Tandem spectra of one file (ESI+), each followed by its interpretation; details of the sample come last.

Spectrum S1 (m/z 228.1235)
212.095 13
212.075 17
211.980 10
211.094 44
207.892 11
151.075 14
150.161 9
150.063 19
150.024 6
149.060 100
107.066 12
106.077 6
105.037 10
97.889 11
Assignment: Ion formula C11H18NO4+; adduct and structure open. This scan alone may not settle the call. Eluted at 3.4 min.

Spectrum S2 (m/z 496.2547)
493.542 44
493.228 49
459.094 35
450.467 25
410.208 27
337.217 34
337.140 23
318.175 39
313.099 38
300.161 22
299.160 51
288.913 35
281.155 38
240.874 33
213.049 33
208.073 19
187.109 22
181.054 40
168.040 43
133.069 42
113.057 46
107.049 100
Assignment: Best ion formula, uncertain: C25H38NO9+. Eluted at 3.3 min.

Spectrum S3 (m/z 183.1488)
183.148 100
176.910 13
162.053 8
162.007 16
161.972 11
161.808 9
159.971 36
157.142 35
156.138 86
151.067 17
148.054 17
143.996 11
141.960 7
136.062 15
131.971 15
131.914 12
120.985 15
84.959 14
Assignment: Ion formula C10H19N2O+; adduct and structure open. This scan alone may not settle the call. Much of the strong signal is not assigned to this ion. Eluted at 3.4 min.

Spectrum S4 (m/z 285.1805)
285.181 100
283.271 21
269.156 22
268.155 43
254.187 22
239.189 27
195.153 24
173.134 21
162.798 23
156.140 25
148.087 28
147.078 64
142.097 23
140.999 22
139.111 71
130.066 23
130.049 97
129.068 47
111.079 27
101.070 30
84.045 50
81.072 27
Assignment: Likely formula C14H24N2O4 ([M+H]+, ion C14H25N2O4+). Eluted at 3.7 min.

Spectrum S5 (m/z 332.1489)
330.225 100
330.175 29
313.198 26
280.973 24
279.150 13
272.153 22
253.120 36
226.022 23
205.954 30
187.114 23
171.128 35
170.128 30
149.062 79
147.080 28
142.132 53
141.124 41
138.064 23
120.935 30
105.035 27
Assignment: Best ion formula, uncertain: C18H22NO5+. This scan alone may not settle the call. Much of the strong signal is not assigned to this ion. Eluted at 3.4 min.

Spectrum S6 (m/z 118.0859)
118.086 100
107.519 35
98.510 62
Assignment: Best ion formula, uncertain: C5H12NO2+. This scan alone may not settle the call. Eluted at 3.4 min.

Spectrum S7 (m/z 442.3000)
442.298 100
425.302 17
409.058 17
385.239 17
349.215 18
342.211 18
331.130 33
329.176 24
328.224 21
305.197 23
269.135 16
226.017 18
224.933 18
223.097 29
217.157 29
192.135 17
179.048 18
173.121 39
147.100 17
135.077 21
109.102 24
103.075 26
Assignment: Best ion formula, uncertain: C20H44NO9+. The call may need more than this one scan. Eluted at 3.7 min.

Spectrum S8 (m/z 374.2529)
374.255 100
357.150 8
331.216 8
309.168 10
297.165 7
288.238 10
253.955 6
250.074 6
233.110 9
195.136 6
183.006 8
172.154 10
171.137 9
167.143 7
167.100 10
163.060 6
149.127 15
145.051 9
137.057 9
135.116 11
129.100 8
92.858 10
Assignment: Fragments with one fitting formula: 172.154 C7H18N5+, 149.127 C6H17N2O2+. No confident formula. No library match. Eluted at 3.5 min.

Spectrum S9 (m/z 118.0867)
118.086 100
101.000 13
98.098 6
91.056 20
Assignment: Best ion formula, uncertain: C5H12NO2+. Eluted at 3.5 min.

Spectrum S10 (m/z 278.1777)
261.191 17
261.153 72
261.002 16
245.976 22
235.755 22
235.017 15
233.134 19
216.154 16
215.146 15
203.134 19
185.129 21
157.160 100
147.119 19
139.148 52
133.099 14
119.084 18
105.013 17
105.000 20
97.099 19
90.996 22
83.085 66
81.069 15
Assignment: Formula candidates: C13H28NO3S+ 0.77. The first would be C13H27NO3S as [M+H]+. If C13H28NO3S+: assigned ions: 261.153 C13H25O3S+, 215.146 C12H23OS+, 157.160 C10H21O+, 147.119 C8H19S+, 139.148 C10H19+, 105.000 C3H5O2S+, 83.085 C6H11+, 81.069 C6H9+. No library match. Eluted at 3.8 min.

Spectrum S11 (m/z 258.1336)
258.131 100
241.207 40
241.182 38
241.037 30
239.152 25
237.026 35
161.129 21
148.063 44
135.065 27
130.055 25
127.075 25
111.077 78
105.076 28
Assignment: Best ion formula, uncertain: C12H20NO5+. This scan alone may not settle the call. Much of the strong signal is not assigned to this ion. Eluted at 3.3 min.

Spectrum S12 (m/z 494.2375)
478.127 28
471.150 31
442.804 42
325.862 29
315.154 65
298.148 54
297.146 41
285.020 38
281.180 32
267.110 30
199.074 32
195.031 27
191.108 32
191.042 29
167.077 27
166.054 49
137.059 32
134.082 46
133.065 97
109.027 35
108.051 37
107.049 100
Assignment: Best ion formula, uncertain: C25H36NO9+. (p = 0.83). Eluted at 3.3 min.
Assigned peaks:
- 107.049 = C7H7O+
- 109.027 = C6H5O2+
- 133.065 = C9H9O+
- 137.059 = C8H9O2+
- 191.108 = C12H15O2+
- 199.074 = C13H11O2+
- 297.146 = C19H21O3+
- 298.148 = C11H24NO8+

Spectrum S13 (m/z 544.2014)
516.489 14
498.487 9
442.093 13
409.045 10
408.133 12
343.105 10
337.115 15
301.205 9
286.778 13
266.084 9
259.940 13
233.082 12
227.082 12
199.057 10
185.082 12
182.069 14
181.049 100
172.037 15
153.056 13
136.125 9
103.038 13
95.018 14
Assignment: Best ion formula, uncertain: C24H34NO13+. (p = 0.60). Eluted at 3.4 min.
Assigned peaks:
- 103.038 = C4H7O3+
- 181.049 = C9H9O4+
- 185.082 = C9H13O4+
- 233.082 = C13H13O4+
- 266.084 = C9H16NO8+
- 343.105 = C15H19O9+

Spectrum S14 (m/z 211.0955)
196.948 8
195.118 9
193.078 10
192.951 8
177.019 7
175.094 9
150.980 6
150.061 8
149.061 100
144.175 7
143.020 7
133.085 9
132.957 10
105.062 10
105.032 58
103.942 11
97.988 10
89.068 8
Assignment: Tentatively 2-(2-Hydroxyethoxy)ethyl benzoate, O=C(OCCOCCO)c1ccccc1 (C11H14O4, [M+H]+). Class: Benzene and substituted derivatives. This scan alone may not settle the call. (p = 0.57). Eluted at 3.4 min.
Assigned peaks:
- 105.032 = C7H5O+
- 149.061 = C9H9O2+ (loss of C2H6O2)
Possible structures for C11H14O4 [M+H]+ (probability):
- 2-(2-Hydroxyethoxy)ethyl benzoate, O=C(OCCOCCO)c1ccccc1: 0.57
- none of these: 0.43

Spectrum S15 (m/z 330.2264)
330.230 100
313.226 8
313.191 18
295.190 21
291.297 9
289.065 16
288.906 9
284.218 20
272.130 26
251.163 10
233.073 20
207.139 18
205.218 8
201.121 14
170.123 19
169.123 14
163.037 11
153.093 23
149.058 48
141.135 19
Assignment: Best ion formula, uncertain: C17H32NO5+. This scan alone may not settle the call. Much of the strong signal is not assigned to this ion. Eluted at 3.5 min.

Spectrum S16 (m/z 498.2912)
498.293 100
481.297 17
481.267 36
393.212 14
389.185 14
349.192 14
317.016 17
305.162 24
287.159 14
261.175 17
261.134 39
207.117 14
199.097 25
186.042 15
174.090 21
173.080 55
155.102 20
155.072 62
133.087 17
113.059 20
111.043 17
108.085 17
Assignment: Best ion formula, uncertain: C22H44NO11+. (p = 0.58). Eluted at 3.7 min.
Assigned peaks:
- 111.043 = C6H7O2+
- 113.059 = C6H9O2+
- 133.087 = C6H13O3+
- 173.080 = C8H13O4+
- 174.090 = C11H12NO+
- 199.097 = C10H15O4+
- 207.117 = C16H15+
- 261.134 = C12H21O6+
- 305.162 = C14H25O7+
- 393.212 = C18H33O9+
- 481.267 = C22H41O11+ (loss of NH3)
- 498.293 = precursor

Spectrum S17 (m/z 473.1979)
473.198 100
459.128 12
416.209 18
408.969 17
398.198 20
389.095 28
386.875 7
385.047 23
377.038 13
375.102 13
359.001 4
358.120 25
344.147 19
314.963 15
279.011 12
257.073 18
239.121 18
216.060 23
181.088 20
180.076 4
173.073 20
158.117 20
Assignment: Best ion formula, uncertain: C20H34NaO11+. Another ion of the same compound would help confirm this. Much of the strong signal is not assigned to this ion. Eluted at 3.6 min.

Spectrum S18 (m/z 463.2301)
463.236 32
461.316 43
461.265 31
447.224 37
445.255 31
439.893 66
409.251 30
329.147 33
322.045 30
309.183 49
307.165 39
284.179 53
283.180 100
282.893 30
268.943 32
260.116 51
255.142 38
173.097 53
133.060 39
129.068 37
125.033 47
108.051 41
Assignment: Best ion formula, uncertain: C25H35O8+. This scan alone may not settle the call. Much of the strong signal is not assigned to this ion. Eluted at 3.7 min.

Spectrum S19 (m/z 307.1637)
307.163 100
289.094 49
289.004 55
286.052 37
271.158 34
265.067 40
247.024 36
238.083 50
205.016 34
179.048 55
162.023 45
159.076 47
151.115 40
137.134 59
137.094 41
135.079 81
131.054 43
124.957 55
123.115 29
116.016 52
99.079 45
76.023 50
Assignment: Best ion formula, uncertain: C14H24N2NaO4+. Another ion of the same compound would help confirm this. Eluted at 3.7 min.

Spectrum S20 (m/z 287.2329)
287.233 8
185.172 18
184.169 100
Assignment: [M+H]+ of C15H30N2O3, probably carboxymethyl-dimethyl-[3-(octanoylamino)propyl]azanium, CCCCCCCC(=O)NCCC[N+](C)(C)CC(=O)[O-]. This scan alone may not settle the call. (p = 0.72). Eluted at 3.3 min.
Assigned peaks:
- 184.169 = C11H22NO+ (piece *CCCNC(=O)CCCCCCC)
- 287.233 = precursor
Possible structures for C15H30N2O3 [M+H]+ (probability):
- carboxymethyl-dimethyl-[3-(octanoylamino)propyl]azanium, CCCCCCCC(=O)NCCC[N+](C)(C)CC(=O)[O-]: 0.72
- none of these: 0.28

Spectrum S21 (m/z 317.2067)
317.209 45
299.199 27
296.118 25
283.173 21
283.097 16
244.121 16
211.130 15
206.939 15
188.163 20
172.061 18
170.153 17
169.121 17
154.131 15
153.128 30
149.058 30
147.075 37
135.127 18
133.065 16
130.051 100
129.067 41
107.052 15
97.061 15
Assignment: Likely formula C15H28N2O5 ([M+H]+, ion C15H29N2O5+). (p = 0.84). Eluted at 3.8 min.
Assigned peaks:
- 129.067 = C5H9N2O2+
- 130.051 = C5H8NO3+
- 133.065 = C9H9O+
- 147.075 = C5H11N2O3+
- 153.128 = C10H17O+
- 169.121 = C10H17O2+
- 170.153 = C10H20NO+
- 172.061 = C7H10NO4+
- 188.163 = C10H22NO2+
- 211.130 = C7H19N2O5+
- 299.199 = C15H27N2O4+ (loss of H2O)
- 317.209 = precursor
Possible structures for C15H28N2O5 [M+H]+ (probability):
- 3-hydroxydecanoyl glutamine, CCCCCCCC(O)CC(=O)NC(CCC(N)=O)C(=O)O (in silico): 0.10
- CCCCCCC(O)CCC(=O)NC(CCC(N)=O)C(=O)O (in silico): 0.03
- none of these: 0.87

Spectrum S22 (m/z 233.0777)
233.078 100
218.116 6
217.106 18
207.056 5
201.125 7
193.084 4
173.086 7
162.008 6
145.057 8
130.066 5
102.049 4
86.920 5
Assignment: Best ion formula, uncertain: C11H14NaO4+. Another ion of the same compound would help confirm this. Eluted at 3.4 min.

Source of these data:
Sample origin: Homo sapiens
Acquired on: maXis
This injection: clinical group: healthy; material: skin swab, Armpit; time: week 1.5; method: C18 positive ESI, maXis Q-TOF; treatment: no beauty products
Project: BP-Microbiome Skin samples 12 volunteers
